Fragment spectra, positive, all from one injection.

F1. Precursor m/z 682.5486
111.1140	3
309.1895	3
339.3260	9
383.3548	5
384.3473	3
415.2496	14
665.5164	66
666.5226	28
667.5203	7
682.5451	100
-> Likely formula C36H72O10 ([M+NH4]+, ion C36H76NO10+). RT = 1984 s.
Peak formulas, by exact mass: m/z 309.1895 C14H29O7+; m/z 339.3260 C22H43O2+; m/z 415.2496 C18H39O10+; m/z 665.5164 C36H73O10+ loss of NH3; m/z 682.5451 C36H76NO10+ (precursor)
Possible structures for C36H72O10 [M+NH4]+ (probability): 0.45 CCCCCCCCC=CCCCCCCCCOCCOCCOCCOCCOCCOCCOCCOCCOCCO; 0.04 CCCCCCCCCCCCCCCCCCCC(=O)OCCOCCOCCOCCOCCOCCOCCOCCO (in silico); 0.51 other

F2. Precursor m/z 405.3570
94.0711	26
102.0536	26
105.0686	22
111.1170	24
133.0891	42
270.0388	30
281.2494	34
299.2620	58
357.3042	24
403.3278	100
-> By mass alone: 111.1170 C8H15+, 102.0536 C4H8NO2+. Formula: undetermined. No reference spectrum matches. RT = 1900 s

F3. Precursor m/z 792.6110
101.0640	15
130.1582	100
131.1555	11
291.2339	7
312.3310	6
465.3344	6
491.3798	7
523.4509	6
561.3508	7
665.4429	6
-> By mass alone: 131.1555 C7H19N2+, 130.1582 C8H20N+. Formula: undetermined. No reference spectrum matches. RT = 2024 s

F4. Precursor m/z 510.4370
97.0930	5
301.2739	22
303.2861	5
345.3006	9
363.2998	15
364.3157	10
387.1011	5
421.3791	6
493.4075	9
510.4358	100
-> Ion formula probably C27H60NO7+. This scan alone may not settle the call. RT = 1918 s

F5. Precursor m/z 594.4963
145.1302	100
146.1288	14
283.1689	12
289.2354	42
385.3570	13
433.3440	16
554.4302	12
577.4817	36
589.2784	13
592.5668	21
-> Ion formula probably C32H68NO8+. This scan alone may not settle the call. Much of the strong signal is not assigned to this ion. RT = 1912 s

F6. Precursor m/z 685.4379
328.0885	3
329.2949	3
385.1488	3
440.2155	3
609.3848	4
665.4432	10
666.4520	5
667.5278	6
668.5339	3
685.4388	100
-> Ion formula probably C42H63NaO4P+. Another ion of the same compound would help confirm this. RT = 2040 s

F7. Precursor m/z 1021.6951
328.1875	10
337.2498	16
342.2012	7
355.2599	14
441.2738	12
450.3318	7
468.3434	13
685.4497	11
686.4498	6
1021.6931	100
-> Tentatively CCCCCCCCCCCC1CC(=O)NC(CCC(N)=O)C(=O)NC(CC(C)C)C(=O)NC(CC(C)C)C(=O)NC(C(C)C)C(=O)NC(CC(=O)O)C(=O)NC(CC(C)C)C(=O)NC(C(C)CC)C(=O)O1 or a related isomer (C52H92N8O12, [M+H]+). Class: Peptidomimetics. RT = 1845 s

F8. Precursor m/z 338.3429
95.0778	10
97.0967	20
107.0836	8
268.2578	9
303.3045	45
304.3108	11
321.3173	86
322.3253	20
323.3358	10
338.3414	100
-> Ion formula probably C22H44NO+. RT = 2051 s.
Peak formulas, by exact mass: m/z 107.0836 C8H11+; m/z 303.3045 C22H39+ loss of H2O + NH3; m/z 321.3173 C22H41O+ loss of NH3; m/z 338.3414 C22H44NO+ (precursor)

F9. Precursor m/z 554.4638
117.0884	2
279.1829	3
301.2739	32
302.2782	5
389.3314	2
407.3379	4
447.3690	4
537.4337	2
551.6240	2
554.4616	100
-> Likely formula C29H60O8 ([M+NH4]+, ion C29H64NO8+). RT = 1905 s.
Peak formulas, by exact mass: m/z 301.2739 C18H37O3+; m/z 407.3379 C22H47O6+; m/z 537.4337 C29H61O8+ loss of NH3; m/z 554.4616 C29H64NO8+ (precursor)

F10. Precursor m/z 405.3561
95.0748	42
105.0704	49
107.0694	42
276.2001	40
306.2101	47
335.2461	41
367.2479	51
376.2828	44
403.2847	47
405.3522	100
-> Ion formula probably C23H49O5+. Another ion of the same compound would help confirm this. RT = 1955 s

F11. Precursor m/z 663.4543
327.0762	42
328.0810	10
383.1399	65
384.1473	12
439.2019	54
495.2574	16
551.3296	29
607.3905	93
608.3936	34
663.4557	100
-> [M+H]+ of C42H63O4P, probably Tris(2,4-di-tert-butylphenyl)phosphate, CC(C)(C)c1ccc(OP(=O)(Oc2ccc(C(C)(C)C)cc2C(C)(C)C)Oc2ccc(C(C)(C)C)cc2C(C)(C)C)c(C(C)(C)C)c1. Class: Organic phosphoric acids and derivatives. RT = 2048 s.
Peak formulas, by exact mass: m/z 383.1399 C22H24O4P+; m/z 439.2019 C26H32O4P+; m/z 551.3296 C34H48O4P+; m/z 607.3905 C38H56O4P+ loss of C4H8; m/z 663.4557 C42H64O4P+ (precursor)
Possible structures for C42H63O4P [M+H]+ (probability): 0.75 Tris(2,4-di-tert-butylphenyl)phosphate, CC(C)(C)c1ccc(OP(=O)(Oc2ccc(C(C)(C)C)cc2C(C)(C)C)Oc2ccc(C(C)(C)C)cc2C(C)(C)C)c(C(C)(C)C)c1; 0.25 other

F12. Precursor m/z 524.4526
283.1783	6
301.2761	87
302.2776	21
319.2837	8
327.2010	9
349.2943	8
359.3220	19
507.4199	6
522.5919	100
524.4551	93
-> Composition C28H62NO7+; not identified further. This scan alone may not settle the call. Much of the strong signal is not assigned to this ion. RT = 1978 s

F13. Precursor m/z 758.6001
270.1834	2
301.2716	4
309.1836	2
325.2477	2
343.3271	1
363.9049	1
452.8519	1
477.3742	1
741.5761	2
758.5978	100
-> Tentative formulas, best first: C45H80N3O6+ 0.12. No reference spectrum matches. RT = 1980 s

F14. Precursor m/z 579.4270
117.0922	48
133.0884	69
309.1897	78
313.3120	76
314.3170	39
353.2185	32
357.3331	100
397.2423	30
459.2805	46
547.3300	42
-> By mass alone: 117.0922 C6H13O2+. Formula: undetermined. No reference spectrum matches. RT = 1927 s

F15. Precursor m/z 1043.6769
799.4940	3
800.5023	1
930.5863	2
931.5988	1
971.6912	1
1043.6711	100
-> Tentatively CCCCCCCCCCCC1CC(=O)NC(CCC(N)=O)C(=O)NC(CC(C)C)C(=O)NC(CC(C)C)C(=O)NC(C(C)C)C(=O)NC(CC(=O)O)C(=O)NC(CC(C)C)C(=O)NC(C(C)CC)C(=O)O1 or a related isomer (C52H92N8O12, [M+Na]+). Another ion of the same compound would help confirm this. RT = 1853 s

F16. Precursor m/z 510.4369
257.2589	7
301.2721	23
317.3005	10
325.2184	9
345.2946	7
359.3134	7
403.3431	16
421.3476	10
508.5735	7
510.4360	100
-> Ion formula probably C27H60NO7+. This scan alone may not settle the call. RT = 1922 s

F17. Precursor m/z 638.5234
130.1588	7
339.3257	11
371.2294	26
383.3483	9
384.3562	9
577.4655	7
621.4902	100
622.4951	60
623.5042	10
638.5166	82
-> Likely formula C34H68O9 ([M+NH4]+, ion C34H72NO9+). RT = 1986 s.
Peak formulas, by exact mass: m/z 339.3257 C22H43O2+; m/z 371.2294 C16H35O9+; m/z 577.4655 C32H65O8+ loss of C2H7NO; m/z 621.4902 C34H69O9+ loss of NH3; m/z 638.5166 C34H72NO9+ (precursor)
Possible structures for C34H68O9 [M+NH4]+ (probability): 0.40 CCCCCCCCC=CCCCCCCCCOCCOCCOCCOCCOCCOCCOCCOCCO; 0.60 other

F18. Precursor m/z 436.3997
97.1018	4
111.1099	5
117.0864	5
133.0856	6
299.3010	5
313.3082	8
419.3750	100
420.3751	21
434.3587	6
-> Likely formula C24H50O5 ([M+NH4]+, ion C24H54NO5+). This scan alone may not settle the call. RT = 1991 s.
Peak formulas, by exact mass: m/z 97.1018 C7H13+; m/z 419.3750 C24H51O5+ loss of NH3
Possible structures for C24H50O5 [M+NH4]+ (probability): 0.39 2-[2-[2-(2-hexadecoxyethoxy)ethoxy]ethoxy]ethanol, CCCCCCCCCCCCCCCCOCCOCCOCCOCCO; 0.61 other

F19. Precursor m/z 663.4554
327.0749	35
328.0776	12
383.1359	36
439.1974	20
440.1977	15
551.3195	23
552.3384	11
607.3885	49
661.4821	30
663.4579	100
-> Tentatively Tris(2,4-di-tert-butylphenyl)phosphate, CC(C)(C)c1ccc(OP(=O)(Oc2ccc(C(C)(C)C)cc2C(C)(C)C)Oc2ccc(C(C)(C)C)cc2C(C)(C)C)c(C(C)(C)C)c1 or a related isomer (C42H63O4P, [M+H]+). RT = 2026 s.
Peak formulas, by exact mass: m/z 327.0749 C18H16O4P+; m/z 383.1359 C22H24O4P+; m/z 439.1974 C26H32O4P+; m/z 551.3195 C34H48O4P+; m/z 607.3885 C38H56O4P+ loss of C4H8; m/z 663.4579 C42H64O4P+ (precursor)
Possible structures for C42H63O4P [M+H]+ (probability): 0.43 Tris(2,4-di-tert-butylphenyl)phosphate, CC(C)(C)c1ccc(OP(=O)(Oc2ccc(C(C)(C)C)cc2C(C)(C)C)Oc2ccc(C(C)(C)C)cc2C(C)(C)C)c(C(C)(C)C)c1; 0.57 other

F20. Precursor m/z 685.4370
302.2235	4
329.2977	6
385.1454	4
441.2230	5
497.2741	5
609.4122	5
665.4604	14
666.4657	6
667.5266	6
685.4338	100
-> Ion formula probably C42H63NaO4P+. Another ion of the same compound would help confirm this. RT = 2030 s

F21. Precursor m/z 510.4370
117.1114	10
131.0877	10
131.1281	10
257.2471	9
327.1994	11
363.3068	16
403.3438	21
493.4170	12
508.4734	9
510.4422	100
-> By mass alone: 131.1281 C5H15N4+, 117.1114 C4H13N4+. Formula: undetermined. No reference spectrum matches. RT = 1916 s

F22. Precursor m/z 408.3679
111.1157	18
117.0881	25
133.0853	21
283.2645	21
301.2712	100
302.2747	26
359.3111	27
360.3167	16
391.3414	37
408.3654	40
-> Likely formula C22H46O5 ([M+NH4]+, ion C22H50NO5+). Much of the strong signal is not assigned to this ion. RT = 1884 s

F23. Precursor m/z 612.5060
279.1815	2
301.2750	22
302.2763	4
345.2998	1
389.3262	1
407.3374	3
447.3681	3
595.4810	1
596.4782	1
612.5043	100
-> Ion formula probably C32H70NO9+. RT = 1954 s.
Peak formulas, by exact mass: m/z 407.3374 C22H47O6+; m/z 595.4810 C32H67O9+ loss of NH3; m/z 612.5043 C32H70NO9+ (precursor)

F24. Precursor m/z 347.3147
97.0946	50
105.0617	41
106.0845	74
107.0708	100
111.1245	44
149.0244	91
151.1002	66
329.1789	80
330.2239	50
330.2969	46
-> Ion formula probably C20H43O4+. Another ion of the same compound would help confirm this. Much of the strong signal is not assigned to this ion. RT = 1840 s

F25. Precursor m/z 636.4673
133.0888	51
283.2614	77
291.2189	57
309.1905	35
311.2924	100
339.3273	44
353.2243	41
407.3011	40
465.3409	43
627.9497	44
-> Tentative formulas, best first: C33H66NO10+ 0.09. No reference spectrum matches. RT = 1927 s

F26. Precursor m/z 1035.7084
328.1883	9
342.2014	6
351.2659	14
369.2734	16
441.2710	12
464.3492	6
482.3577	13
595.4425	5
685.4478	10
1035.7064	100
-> Tentatively Lichenysin G15, CCC(C)C1NC(=O)C(CC(C)C)NC(=O)C(CC(=O)O)NC(=O)C(C(C)C)NC(=O)C(CC(C)C)NC(=O)C(CC(C)C)NC(=O)C(CCC(N)=O)NC(=O)CC(CCCCCCCCCC(C)C)OC1=O or a related isomer (C53H94N8O12, [M+H]+). Class: Peptidomimetics. RT = 1911 s

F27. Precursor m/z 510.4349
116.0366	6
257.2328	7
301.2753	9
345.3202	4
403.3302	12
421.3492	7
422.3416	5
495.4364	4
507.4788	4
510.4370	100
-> Ion formula probably C27H60NO7+. This scan alone may not settle the call. RT = 1917 s

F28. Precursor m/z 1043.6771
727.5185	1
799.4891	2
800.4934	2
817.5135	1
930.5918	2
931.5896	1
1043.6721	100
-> Tentatively CCCCCCCCCCCC1CC(=O)NC(CCC(N)=O)C(=O)NC(CC(C)C)C(=O)NC(CC(C)C)C(=O)NC(C(C)C)C(=O)NC(CC(=O)O)C(=O)NC(CC(C)C)C(=O)NC(C(C)CC)C(=O)O1 or a related isomer (C52H92N8O12, [M+Na]+). Class: Peptidomimetics. Another ion of the same compound would help confirm this. RT = 1846 s

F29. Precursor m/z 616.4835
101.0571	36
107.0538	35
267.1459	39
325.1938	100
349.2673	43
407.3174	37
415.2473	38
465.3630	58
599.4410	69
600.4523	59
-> Formula: undetermined. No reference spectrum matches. RT = 1851 s

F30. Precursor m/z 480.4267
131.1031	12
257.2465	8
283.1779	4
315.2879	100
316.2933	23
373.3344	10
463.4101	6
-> Ion formula probably C26H58NO6+. Much of the strong signal is not assigned to this ion. RT = 2002 s

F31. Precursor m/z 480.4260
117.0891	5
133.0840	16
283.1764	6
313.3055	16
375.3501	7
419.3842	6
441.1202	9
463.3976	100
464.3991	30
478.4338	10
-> Tentatively 2-[2-[2-[2-(2-hexadecoxyethoxy)ethoxy]ethoxy]ethoxy]ethanol, CCCCCCCCCCCCCCCCOCCOCCOCCOCCOCCO or a related isomer (C26H54O6, [M+NH4]+). RT = 1990 s.
Peak formulas, by exact mass: m/z 117.0891 C6H13O2+; m/z 463.3976 C26H55O6+ loss of NH3
Possible structures for C26H54O6 [M+NH4]+ (probability): 0.50 2-[2-[2-[2-(2-hexadecoxyethoxy)ethoxy]ethoxy]ethoxy]ethanol, CCCCCCCCCCCCCCCCOCCOCCOCCOCCOCCO; 0.50 other

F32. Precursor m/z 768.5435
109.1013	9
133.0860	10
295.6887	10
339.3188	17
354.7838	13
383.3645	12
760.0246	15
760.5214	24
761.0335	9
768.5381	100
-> By mass alone: 109.1013 C8H13+. Formula: undetermined. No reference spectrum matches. RT = 1900 s

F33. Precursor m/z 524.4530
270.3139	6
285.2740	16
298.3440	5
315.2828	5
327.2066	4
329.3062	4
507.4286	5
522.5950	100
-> Ion formula probably C28H62NO7+. Much of the strong signal is not assigned to this ion. RT = 1948 s

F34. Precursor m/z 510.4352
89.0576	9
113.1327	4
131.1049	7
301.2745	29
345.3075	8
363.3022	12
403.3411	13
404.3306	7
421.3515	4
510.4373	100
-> Ion formula probably C27H60NO7+. This scan alone may not settle the call. RT = 1921 s

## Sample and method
Organism: Bacillus
Instrument: micrOTOF-Q II
Study design: Marine bacteria isolates were grown in A1 liquid medium and extracted with ethyl acetate for molecular networking. Isolates are annotated with insecticidal and cytotoxic activity and origin.
Medium: A1 liquid medium
Material: bacterial culture extract
Extract: ethyl acetate
Method: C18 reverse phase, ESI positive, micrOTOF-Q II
Insecticidal activity class: C
Setting: marine, Antarctica
Dataset: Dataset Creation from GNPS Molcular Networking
